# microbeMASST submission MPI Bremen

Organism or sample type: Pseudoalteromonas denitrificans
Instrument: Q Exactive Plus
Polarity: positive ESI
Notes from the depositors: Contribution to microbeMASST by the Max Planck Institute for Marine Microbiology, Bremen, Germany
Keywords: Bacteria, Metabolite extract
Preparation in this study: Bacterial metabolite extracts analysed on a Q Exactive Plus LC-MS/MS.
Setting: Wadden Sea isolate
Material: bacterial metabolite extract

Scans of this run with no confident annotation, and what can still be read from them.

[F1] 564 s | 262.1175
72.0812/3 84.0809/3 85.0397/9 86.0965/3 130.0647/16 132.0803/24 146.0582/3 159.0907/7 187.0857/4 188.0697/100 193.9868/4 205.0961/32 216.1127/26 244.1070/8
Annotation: [M+H]+ of C13H15N3O3; a weak lead is Glycyl-tryptophan, NCC(=O)NC(Cc1c[nH]c2ccccc12)C(=O)O or something close to it. Likely class: Carboxylic acids and derivatives.
Fragment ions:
244.1070 = C13H14N3O2+ loss of H2O
216.1127 = C12H14N3O+ loss of CH2O2
205.0961 = C11H13N2O2+ loss of C2H3NO
188.0697 = C11H10NO2+ loss of C2H6N2O
159.0907 = C10H11N2+ loss of C3H5NO3
132.0803 = C9H10N+ loss of C4H6N2O3
130.0647 = C9H8N+ loss of C4H8N2O3
85.0397 = C3H5N2O+ loss of C10H11NO2
Possible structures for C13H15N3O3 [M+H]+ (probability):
Glycyl-tryptophan, NCC(=O)NC(Cc1c[nH]c2ccccc12)C(=O)O, p=67%
not listed, p=33%

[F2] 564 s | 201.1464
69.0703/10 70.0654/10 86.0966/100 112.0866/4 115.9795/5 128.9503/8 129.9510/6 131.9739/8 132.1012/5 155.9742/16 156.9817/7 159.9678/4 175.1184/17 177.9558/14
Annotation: No confident match or formula.

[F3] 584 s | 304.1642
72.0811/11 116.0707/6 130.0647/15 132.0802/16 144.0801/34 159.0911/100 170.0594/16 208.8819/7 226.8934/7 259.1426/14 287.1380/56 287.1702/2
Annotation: [M+H]+ of C16H21N3O3; probably tryptophylvaline, CC(C)C(NC(=O)C(N)Cc1c[nH]c2ccccc12)C(=O)O or a near isomer. Likely class: Carboxylic acids and derivatives.
Fragment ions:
287.1380 = C16H19N2O3+ loss of NH3
259.1426 = C15H19N2O2+ loss of CH3NO
170.0594 = C11H8NO+ loss of C5H14N2O2
159.0911 = C10H11N2+ loss of C6H11NO3
144.0801 = C10H10N+ loss of C6H12N2O3
132.0802 = C9H10N+ loss of C7H12N2O3
130.0647 = C9H8N+ loss of C7H14N2O3
116.0707 = C5H10NO2+ loss of C11H12N2O
72.0811 = C4H10N+
Possible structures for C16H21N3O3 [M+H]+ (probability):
tryptophylvaline, CC(C)C(NC(=O)C(N)Cc1c[nH]c2ccccc12)C(=O)O, p=74%
not listed, p=26%

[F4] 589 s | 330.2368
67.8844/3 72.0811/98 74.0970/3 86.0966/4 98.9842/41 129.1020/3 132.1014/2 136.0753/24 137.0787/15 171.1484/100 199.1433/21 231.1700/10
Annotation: Likely formula C16H31N3O4 ([M+H]+, ion C16H32N3O4+).
Fragment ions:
231.1700 = C11H23N2O3+ loss of C5H9NO
199.1433 = C10H19N2O2+ loss of C6H13NO2
171.1484 = C9H19N2O+ loss of C7H13NO3
136.0753 = C8H10NO+ loss of C8H22N2O3
72.0811 = C4H10N+
Possible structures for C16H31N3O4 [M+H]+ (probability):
Val-Val-Leu, CC(C)CC(NC(=O)C(NC(=O)C(N)C(C)C)C(C)C)C(=O)O, p=29%
Val-Val-Ile, CCC(C)C(NC(=O)C(NC(=O)C(N)C(C)C)C(C)C)C(=O)O, p=18%
not listed, p=53%

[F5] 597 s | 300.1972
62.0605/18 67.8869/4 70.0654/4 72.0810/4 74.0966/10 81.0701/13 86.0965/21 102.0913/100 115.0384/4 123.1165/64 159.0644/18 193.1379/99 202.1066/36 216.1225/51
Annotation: Fragments with one fitting formula: 123.1165 C9H15+, 102.0913 C5H12NO+, 86.0965 C5H12N+, 81.0701 C6H9+, 74.0966 C4H12N+, 62.0605 C2H8NO+.

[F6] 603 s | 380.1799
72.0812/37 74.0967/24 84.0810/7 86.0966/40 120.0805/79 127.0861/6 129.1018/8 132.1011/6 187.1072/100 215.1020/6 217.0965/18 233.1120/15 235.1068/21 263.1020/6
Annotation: [M+H]+ of C18H25N3O6; a weak lead is Asp-Val-Phe, CC(C)C(NC(=O)C(N)CC(=O)O)C(=O)NC(Cc1ccccc1)C(=O)O or something close to it.
Fragment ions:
263.1020 = C13H15N2O4+ loss of C5H11NO2
235.1068 = C12H15N2O3+ loss of C6H11NO3
233.1120 = C9H17N2O5+ loss of C9H9NO
217.0965 = C12H13N2O2+ loss of C6H13NO4
215.1020 = C9H15N2O4+ loss of C9H11NO2
187.1072 = C8H15N2O3+ loss of C10H11NO3
132.1011 = C6H14NO2+
129.1018 = C6H13N2O+
127.0861 = C6H11N2O+
120.0805 = C8H10N+
86.0966 = C5H12N+
84.0810 = C5H10N+
74.0967 = C4H12N+
72.0812 = C4H10N+
Possible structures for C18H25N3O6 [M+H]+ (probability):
Asp-Val-Phe, CC(C)C(NC(=O)C(N)CC(=O)O)C(=O)NC(Cc1ccccc1)C(=O)O, p=69%
not listed, p=31%

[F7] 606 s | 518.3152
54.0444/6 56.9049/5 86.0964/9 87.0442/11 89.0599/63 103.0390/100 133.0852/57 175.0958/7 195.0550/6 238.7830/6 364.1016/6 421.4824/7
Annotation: Likely formula C22H44O12 ([M+NH4]+, ion C22H48NO12+).
Fragment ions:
175.0958 = C8H15O4+
133.0852 = C6H13O3+
103.0390 = C4H7O3+
89.0599 = C4H9O2+
87.0442 = C4H7O2+
Possible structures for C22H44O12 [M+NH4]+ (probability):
CCOC(=O)COCCOCCOCCOCCOCCOCCOCCOCCOCCO (in silico), p=20%
COC(=O)CCOCCOCCOCCOCCOCCOCCOCCOCCOCCO, p=3%
not listed, p=77%

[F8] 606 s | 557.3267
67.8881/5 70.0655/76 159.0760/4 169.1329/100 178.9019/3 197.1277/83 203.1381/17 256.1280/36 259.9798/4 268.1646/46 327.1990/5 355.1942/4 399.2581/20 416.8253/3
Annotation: Tentative composition C25H45N6O8+.
Fragment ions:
399.2581 = C19H35N4O5+ loss of C6H10N2O3
327.1990 = C10H27N6O6+
268.1646 = C13H22N3O3+
256.1280 = C11H18N3O4+
203.1381 = C9H19N2O3+
197.1277 = C10H17N2O2+
169.1329 = C9H17N2O+
70.0655 = C4H8N+

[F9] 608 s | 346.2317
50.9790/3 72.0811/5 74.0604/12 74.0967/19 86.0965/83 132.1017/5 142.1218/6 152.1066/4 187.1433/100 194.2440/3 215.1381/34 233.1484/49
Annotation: [M+H]+ of C16H31N3O5; a weak lead is Thr-Leu-Ile, CCC(C)C(NC(=O)C(CC(C)C)NC(=O)C(N)C(C)O)C(=O)O or something close to it.
Fragment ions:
233.1484 = C10H21N2O4+ loss of C6H11NO
215.1381 = C10H19N2O3+ loss of C6H13NO2
187.1433 = C9H19N2O2+ loss of C7H13NO3
142.1218 = C8H16NO+
132.1017 = C6H14NO2+
86.0965 = C5H12N+
74.0967 = C4H12N+
74.0604 = C3H8NO+
72.0811 = C4H10N+
Possible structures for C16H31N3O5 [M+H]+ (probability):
Thr-Ile-Ile, CCC(C)C(NC(=O)C(NC(=O)C(N)C(C)O)C(C)CC)C(=O)O, p=13%
Thr-Ile-Leu, CCC(C)C(NC(=O)C(N)C(C)O)C(=O)NC(CC(C)C)C(=O)O, p=7%
Thr-Leu-Ile, CCC(C)C(NC(=O)C(CC(C)C)NC(=O)C(N)C(C)O)C(=O)O, p=5%
not listed, p=75%

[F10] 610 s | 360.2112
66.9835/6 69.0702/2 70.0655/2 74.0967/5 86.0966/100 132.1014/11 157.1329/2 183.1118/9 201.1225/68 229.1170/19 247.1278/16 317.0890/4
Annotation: [M+H]+ of C16H29N3O6; a weak lead is Leu-Asp-Ile, CCC(C)C(NC(=O)C(CC(=O)O)NC(=O)C(N)CC(C)C)C(=O)O or something close to it.
Fragment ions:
247.1278 = C10H19N2O5+ loss of C6H11NO
229.1170 = C10H17N2O4+ loss of C6H13NO2
201.1225 = C9H17N2O3+ loss of C7H13NO3
183.1118 = C9H15N2O2+ loss of C7H15NO4
132.1014 = C6H14NO2+
86.0966 = C5H12N+
74.0967 = C4H12N+
Possible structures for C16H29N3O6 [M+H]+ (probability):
Ile-Asp-Ile, CCC(C)C(N)C(=O)NC(CC(=O)O)C(=O)NC(C(=O)O)C(C)CC, p=13%
Leu-Asp-Ile, CCC(C)C(NC(=O)C(CC(=O)O)NC(=O)C(N)CC(C)C)C(=O)O, p=8%
Ile-Asp-Leu, CCC(C)C(N)C(=O)NC(CC(=O)O)C(=O)NC(CC(C)C)C(=O)O, p=6%
Leu-Asp-Leu, CC(C)CC(N)C(=O)NC(CC(=O)O)C(=O)NC(CC(C)C)C(=O)O, p=6%
not listed, p=67%

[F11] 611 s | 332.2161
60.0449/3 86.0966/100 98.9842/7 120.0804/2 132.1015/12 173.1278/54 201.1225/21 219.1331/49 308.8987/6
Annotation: [M+H]+ of C15H29N3O5; a weak lead is Leu-Ser-Ile, CCC(C)C(NC(=O)C(CO)NC(=O)C(N)CC(C)C)C(=O)O or something close to it.
Fragment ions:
219.1331 = C9H19N2O4+ loss of C6H11NO
201.1225 = C9H17N2O3+ loss of C6H13NO2
173.1278 = C8H17N2O2+ loss of C7H13NO3
132.1015 = C6H14NO2+
86.0966 = C5H12N+
Possible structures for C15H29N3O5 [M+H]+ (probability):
Ile-Ser-Ile, CCC(C)C(N)C(=O)NC(CO)C(=O)NC(C(=O)O)C(C)CC, p=11%
Leu-Ser-Leu, CC(C)CC(N)C(=O)NC(CO)C(=O)NC(CC(C)C)C(=O)O, p=6%
Ile-Ser-Leu, CCC(C)C(N)C(=O)NC(CO)C(=O)NC(CC(C)C)C(=O)O, p=4%
Leu-Ser-Ile, CCC(C)C(NC(=O)C(CO)NC(=O)C(N)CC(C)C)C(=O)O, p=4%
not listed, p=75%

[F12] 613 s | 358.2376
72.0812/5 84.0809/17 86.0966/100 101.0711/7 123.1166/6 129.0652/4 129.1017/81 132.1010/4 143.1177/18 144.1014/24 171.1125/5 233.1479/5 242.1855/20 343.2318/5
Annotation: Fragments with one fitting formula: 143.1177 C7H15N2O+, 123.1166 C9H15+, 101.0711 C4H9N2O+, 86.0966 C5H12N+, 84.0809 C5H10N+.

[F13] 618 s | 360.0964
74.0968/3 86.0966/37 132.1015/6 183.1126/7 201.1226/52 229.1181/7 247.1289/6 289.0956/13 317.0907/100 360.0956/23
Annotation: Fragments with one fitting formula: 86.0966 C5H12N+.

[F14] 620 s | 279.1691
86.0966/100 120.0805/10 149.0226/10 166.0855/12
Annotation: [M+H]+ of C15H22N2O3; a weak lead is H-Leu-Phe-OH, CC(C)CC(N)C(=O)NC(Cc1ccccc1)C(=O)O or something close to it.
Fragment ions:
166.0855 = C9H12NO2+ loss of C6H11NO
149.0226 = C8H5O3+ loss of C7H18N2
120.0805 = C8H10N+ loss of C7H13NO3
86.0966 = C5H12N+ loss of C10H11NO3
Possible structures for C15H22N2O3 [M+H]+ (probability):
H-Leu-Phe-OH, CC(C)CC(N)C(=O)NC(Cc1ccccc1)C(=O)O, p=52%
H-Ile-Phe, CCC(C)C(N)C(=O)NC(Cc1ccccc1)C(=O)O, p=6%
not listed, p=42%

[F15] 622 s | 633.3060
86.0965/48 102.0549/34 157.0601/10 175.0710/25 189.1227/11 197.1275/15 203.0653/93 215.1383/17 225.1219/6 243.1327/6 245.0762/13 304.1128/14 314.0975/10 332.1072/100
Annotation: Fragments with one fitting formula: 157.0601 C6H9N2O3+, 102.0549 C4H8NO2+, 86.0965 C5H12N+.
